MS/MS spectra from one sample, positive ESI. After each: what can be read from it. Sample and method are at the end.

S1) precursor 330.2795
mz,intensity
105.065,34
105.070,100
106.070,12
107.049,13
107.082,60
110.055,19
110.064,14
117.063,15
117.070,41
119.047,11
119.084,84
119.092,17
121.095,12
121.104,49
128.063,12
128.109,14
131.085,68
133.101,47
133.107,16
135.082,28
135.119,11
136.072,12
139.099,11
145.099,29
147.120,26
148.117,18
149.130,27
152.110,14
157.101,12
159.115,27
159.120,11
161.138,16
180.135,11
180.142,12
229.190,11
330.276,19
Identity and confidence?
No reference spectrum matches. Tentative formulas, best first: C22H36NO+ (44% of fragment height). Assuming C22H36NO+: assigned ions: 159.115 C12H15+, 157.101 C12H13+, 149.130 C11H17+, 133.101 C10H13+, 131.085 C10H11+, 119.084 C9H11+, 119.047 C8H7O+, 117.070 C9H9+, 107.049 C7H7O+, 105.070 C8H9+. tR 12.9 min.

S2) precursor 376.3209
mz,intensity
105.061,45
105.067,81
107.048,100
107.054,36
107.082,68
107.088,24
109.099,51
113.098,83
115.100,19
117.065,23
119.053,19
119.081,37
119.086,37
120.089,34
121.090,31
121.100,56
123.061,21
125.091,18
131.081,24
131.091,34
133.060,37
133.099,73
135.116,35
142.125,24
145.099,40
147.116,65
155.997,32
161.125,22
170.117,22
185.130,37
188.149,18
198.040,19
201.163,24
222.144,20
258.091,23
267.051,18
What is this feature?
The ion is C24H42NO2+. Much of the strong signal is not assigned to this ion. tR 12.8 min.

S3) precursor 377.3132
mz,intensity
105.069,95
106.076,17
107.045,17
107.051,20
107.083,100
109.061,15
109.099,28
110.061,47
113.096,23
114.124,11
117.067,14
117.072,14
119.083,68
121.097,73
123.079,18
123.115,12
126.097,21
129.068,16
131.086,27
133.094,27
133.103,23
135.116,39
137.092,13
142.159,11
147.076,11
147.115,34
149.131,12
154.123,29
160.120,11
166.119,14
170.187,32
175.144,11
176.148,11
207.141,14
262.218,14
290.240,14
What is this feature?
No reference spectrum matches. Formula: undetermined. Small ions: 154.123 C9H16NO+, 142.159 C9H20N+, 135.116 C10H15+, 105.069 C8H9+. tR 12.6 min.

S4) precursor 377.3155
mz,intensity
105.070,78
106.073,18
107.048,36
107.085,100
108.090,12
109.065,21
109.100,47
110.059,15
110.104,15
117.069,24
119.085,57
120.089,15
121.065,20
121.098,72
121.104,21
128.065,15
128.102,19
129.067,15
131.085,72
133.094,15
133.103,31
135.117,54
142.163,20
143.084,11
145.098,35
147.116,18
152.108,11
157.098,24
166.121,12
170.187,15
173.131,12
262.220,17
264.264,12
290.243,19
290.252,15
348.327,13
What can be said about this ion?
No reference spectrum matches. Tentative formulas, best first: C23H41N2O2+ (65% of fragment height). Small ions: 147.116 C11H15+, 135.117 C10H15+, 131.085 C10H11+, 121.065 C8H9O+, 119.085 C9H11+, 117.069 C9H9+, 109.100 C8H13+, 105.070 C8H9+. tR 12.6 min.

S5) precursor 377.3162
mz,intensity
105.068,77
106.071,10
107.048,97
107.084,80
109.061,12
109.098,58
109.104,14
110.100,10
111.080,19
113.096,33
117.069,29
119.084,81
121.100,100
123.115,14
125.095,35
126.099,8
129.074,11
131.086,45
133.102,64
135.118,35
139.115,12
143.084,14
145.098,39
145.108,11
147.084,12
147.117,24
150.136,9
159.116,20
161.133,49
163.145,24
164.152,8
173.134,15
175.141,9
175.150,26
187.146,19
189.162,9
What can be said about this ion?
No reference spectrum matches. Tentative formulas, best first: C23H41N2O2+ (78% of fragment height). Small ions: 161.133 C12H17+, 159.116 C12H15+, 147.117 C11H15+, 131.086 C10H11+. tR 12.7 min.

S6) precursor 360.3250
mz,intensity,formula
105.065,26,
105.072,31,
107.050,14,C7H7O+
107.085,100,C8H11+
109.061,12,
109.100,72,C8H13+
110.059,54,C6H8NO+
112.074,38,C6H10NO+
117.072,15,
119.083,75,
120.086,12,
121.100,67,C9H13+
122.105,12,
123.117,17,C9H15+
124.079,11,
126.090,30,C7H12NO+
128.111,12,
133.064,12,C9H9O+
133.097,12,
133.106,18,
135.116,49,C10H15+
138.093,15,
140.107,11,C8H14NO+
142.127,12,
145.103,14,
147.083,16,
149.129,11,
152.108,12,
154.116,17,
166.125,12,
168.137,26,C10H18NO+ loss of C14H24
176.154,12,
180.145,18,
236.198,17,C15H26NO+ loss of C9H16
287.240,17,
360.323,34,C24H42NO+ (precursor)
What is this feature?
Tentatively the lipid FA 20:4 amide of isobutylamine (C24H41NO, [M+H]+). tR 12.6 min.

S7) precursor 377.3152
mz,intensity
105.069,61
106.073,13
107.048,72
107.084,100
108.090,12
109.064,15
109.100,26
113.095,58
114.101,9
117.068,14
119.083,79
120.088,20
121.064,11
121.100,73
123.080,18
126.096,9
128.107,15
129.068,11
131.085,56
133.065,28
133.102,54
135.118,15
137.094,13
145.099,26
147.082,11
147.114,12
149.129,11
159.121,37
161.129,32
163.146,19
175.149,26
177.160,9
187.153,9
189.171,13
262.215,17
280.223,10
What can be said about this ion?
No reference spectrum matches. Formula: undetermined. Small ions: 131.085 C10H11+, 128.107 C7H14NO+, 105.069 C8H9+. tR 12.6 min.

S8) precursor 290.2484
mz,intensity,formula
107.041,4,
107.081,7,
107.087,8,
112.074,100,C6H10NO+ loss of C13H22
113.080,8,
121.099,17,
122.096,7,C8H12N+ loss of C11H20O
137.136,4,
138.090,38,C8H12NO+ loss of C11H20
138.124,5,
140.106,8,C8H14NO+ loss of C11H18
148.113,4,
164.100,17,
178.117,6,
179.128,8,
290.251,8,
Which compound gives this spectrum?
Tentative composition C19H32NO+. tR 12.8 min.

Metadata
Mass spectrometer: Xevo G2 Q-Tof
Method: positive ion mode, Xevo G2 Q-TOF, C18 LC-MS/MS
Material: plant
Extract: methanol extract
Project: LC-MS/MS data from 337 Medicinal Plants listed in Korean Pharmacopeia
MassIVE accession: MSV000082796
